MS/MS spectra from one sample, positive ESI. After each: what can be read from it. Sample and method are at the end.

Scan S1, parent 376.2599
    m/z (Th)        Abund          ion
    209.1283           22 C11H17N2O2+
    218.1295            9 C12H16N3O+
    292.2016           22 C16H26N3O2+ (loss of C5H8O)
    302.1861           18 C17H24N3O2+ (loss of C4H10O)
    376.2587          100 C21H34N3O3+ (precursor)
-> C21H34N3O3+; most likely C21H33N3O3 as [M+H]+. No structure assigned. Estimated probability 0.84. tR 604 s.
Candidates for C21H33N3O3 [M+H]+, with the chance of each: CC(C)(C)C(=O)Nc1cc(NC(=O)C(C)(C)C)cc(NC(=O)C(C)(C)C)c1 45% | N-[3,5-bis(2-methylbutanoylamino)phenyl]-2-methylbutanamide, CCC(C)C(=O)Nc1cc(NC(=O)C(C)CC)cc(NC(=O)C(C)CC)c1 7% | CC(C)(C)C(=O)Nc1ccc(NC(=O)C(C)(C)C)c(NC(=O)C(C)(C)C)c1 4% | N-[3,5-bis(3-methylbutanoylamino)phenyl]-3-methylbutanamide, CC(C)CC(=O)Nc1cc(NC(=O)CC(C)C)cc(NC(=O)CC(C)C)c1 4% | something else 40%

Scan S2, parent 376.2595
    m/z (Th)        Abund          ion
    125.0712            6   C6H9N2O+
    209.1281           24 C11H17N2O2+
    218.1292           11 C12H16N3O+
    292.2022           22 C16H26N3O2+ (loss of C5H8O)
    376.2596          100 C21H34N3O3+ (precursor)
-> Tentatively CC(C)(C)C(=O)Nc1cc(NC(=O)C(C)(C)C)cc(NC(=O)C(C)(C)C)c1 (C21H33N3O3, [M+H]+). Estimated probability 0.69. tR 602 s.
Candidates for C21H33N3O3 [M+H]+, with the chance of each: CC(C)(C)C(=O)Nc1cc(NC(=O)C(C)(C)C)cc(NC(=O)C(C)(C)C)c1 69% | something else 31%

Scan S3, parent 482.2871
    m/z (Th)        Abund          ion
     81.0696           11      C6H9+
     95.0852           14     C7H11+
    109.1013            8     C8H13+
    133.1020            5    C10H13+
    323.2576          100  C20H35O3+
    464.2757           56 C22H43NO7P+ (loss of H2O)
-> Tentatively the lipid LPE 17:1;O (C22H44NO8P, [M+H]+). Estimated probability 0.71. tR 601 s.

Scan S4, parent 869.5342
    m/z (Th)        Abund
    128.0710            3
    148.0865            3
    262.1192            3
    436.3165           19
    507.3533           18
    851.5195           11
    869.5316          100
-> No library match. No confident formula. By mass alone: 148.0865 C8H10N3+, 128.0710 C6H10NO2+. tR 600 s.

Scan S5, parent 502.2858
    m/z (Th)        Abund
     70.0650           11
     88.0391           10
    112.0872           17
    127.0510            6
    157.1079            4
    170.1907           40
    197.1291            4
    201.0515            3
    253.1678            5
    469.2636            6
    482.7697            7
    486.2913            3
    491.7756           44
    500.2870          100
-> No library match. No confident formula. By mass alone: 170.1907 C11H24N+, 88.0391 C3H6NO2+, 70.0650 C4H8N+. tR 591 s.

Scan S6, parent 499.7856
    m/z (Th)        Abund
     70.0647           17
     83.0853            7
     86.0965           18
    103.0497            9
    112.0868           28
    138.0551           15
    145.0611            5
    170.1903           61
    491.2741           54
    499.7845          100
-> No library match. No confident formula. By mass alone: 170.1903 C11H24N+, 103.0497 C3H7N2O2+, 86.0965 C5H12N+, 83.0853 C6H11+, 70.0647 C4H8N+. tR 600 s.

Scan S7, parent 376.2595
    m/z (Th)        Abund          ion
    126.0553            5   C6H8NO2+
    209.1284           22 C11H17N2O2+
    292.2020           21 C16H26N3O2+ (loss of C5H8O)
    302.1862           15 C17H24N3O2+ (loss of C4H10O)
    376.2586          100 C21H34N3O3+ (precursor)
-> C21H34N3O3+; most likely C21H33N3O3 as [M+H]+. No structure assigned. Estimated probability 0.85. tR 605 s.
Candidates for C21H33N3O3 [M+H]+, with the chance of each: CC(C)(C)C(=O)Nc1cc(NC(=O)C(C)(C)C)cc(NC(=O)C(C)(C)C)c1 45% | N-[3,5-bis(2-methylbutanoylamino)phenyl]-2-methylbutanamide, CCC(C)C(=O)Nc1cc(NC(=O)C(C)CC)cc(NC(=O)C(C)CC)c1 7% | CC(C)(C)C(=O)Nc1ccc(NC(=O)C(C)(C)C)c(NC(=O)C(C)(C)C)c1 4% | N-[3,5-bis(3-methylbutanoylamino)phenyl]-3-methylbutanamide, CC(C)CC(=O)Nc1cc(NC(=O)CC(C)C)cc(NC(=O)CC(C)C)c1 4% | something else 40%

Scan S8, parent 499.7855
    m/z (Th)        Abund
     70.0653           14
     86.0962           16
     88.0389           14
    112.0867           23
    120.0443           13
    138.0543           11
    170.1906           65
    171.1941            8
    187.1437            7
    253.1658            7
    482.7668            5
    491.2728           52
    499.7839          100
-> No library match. No confident formula. By mass alone: 170.1906 C11H24N+, 88.0389 C3H6NO2+, 86.0962 C5H12N+, 70.0653 C4H8N+. tR 598 s.

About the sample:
Organism or sample type: Pseudoalteromonas
Acquired on: impact II
Extract: Lyophilized
Strain: Of5-H5
Medium: agar
Study: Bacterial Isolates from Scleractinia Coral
